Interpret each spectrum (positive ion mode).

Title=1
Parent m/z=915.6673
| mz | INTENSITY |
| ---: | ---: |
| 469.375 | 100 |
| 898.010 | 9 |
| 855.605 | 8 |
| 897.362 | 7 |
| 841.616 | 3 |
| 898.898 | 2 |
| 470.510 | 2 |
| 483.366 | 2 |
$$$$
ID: Ion formula probably C56H92NaO8+. This scan alone may not settle the call. Much of the strong signal is not assigned to this ion. Elutes at 5307 s.

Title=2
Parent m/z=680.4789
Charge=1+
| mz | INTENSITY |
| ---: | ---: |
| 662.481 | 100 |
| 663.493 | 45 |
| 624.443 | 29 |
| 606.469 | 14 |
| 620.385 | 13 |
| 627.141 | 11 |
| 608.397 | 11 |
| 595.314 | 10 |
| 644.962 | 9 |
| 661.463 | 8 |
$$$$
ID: Ion formula probably C42H67NO4P+. Another ion of the same compound would help confirm this. Much of the strong signal is not assigned to this ion. Elutes at 5403 s.

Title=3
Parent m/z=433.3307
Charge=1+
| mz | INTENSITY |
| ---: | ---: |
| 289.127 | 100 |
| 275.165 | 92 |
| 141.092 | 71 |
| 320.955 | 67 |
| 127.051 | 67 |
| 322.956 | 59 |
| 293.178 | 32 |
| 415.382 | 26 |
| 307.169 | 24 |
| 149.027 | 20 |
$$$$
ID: Ion formula probably C27H45O4+. Much of the strong signal is not assigned to this ion. Elutes at 5375 s.

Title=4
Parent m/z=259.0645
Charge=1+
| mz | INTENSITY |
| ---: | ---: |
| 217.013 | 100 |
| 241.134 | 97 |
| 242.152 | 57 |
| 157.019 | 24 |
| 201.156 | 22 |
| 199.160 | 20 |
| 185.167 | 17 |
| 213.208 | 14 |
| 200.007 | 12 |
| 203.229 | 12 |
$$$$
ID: No confident formula. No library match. Elutes at 5206 s.

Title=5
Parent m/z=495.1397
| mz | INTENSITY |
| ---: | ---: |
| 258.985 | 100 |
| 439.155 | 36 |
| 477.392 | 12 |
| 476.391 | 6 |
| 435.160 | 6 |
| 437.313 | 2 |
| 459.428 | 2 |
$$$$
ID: Tentative formulas, best first: C20H28N2NaO9S+, score 0.08. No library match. Elutes at 5043 s.

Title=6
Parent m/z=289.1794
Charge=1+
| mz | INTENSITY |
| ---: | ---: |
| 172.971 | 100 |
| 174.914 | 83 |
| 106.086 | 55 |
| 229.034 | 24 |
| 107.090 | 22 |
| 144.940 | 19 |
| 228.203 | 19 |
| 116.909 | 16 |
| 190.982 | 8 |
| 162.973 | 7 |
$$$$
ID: Ion formula probably C18H25O3+. The call may need more than this one scan. Much of the strong signal is not assigned to this ion. Elutes at 5290 s.

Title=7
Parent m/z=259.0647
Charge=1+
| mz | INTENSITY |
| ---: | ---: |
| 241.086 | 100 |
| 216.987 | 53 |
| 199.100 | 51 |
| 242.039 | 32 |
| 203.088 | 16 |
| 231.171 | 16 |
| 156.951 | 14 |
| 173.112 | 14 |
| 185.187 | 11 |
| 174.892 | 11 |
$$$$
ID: Mass differences fit NH3 to 242.039. No confident formula. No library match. Elutes at 5082 s.

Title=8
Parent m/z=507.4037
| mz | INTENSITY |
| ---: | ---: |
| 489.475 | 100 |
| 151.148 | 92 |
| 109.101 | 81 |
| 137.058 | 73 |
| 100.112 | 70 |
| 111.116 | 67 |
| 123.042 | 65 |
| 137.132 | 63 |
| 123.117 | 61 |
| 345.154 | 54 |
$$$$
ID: Main product ions: 151.148 C11H19+, 137.132 C10H17+, 123.117 C9H15+, 111.116 C8H15+, 109.101 C8H13+. Ion formula probably C31H55O5+. Elutes at 5405 s.

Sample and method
Sample origin: Mus musculus
Acquired on: LTQ Orbitrap Velos Pro
Sample: method: lipidomics LC-MS/MS positive mode, LTQ Orbitrap Velos Pro; material: lung; time: 1 days
Dataset: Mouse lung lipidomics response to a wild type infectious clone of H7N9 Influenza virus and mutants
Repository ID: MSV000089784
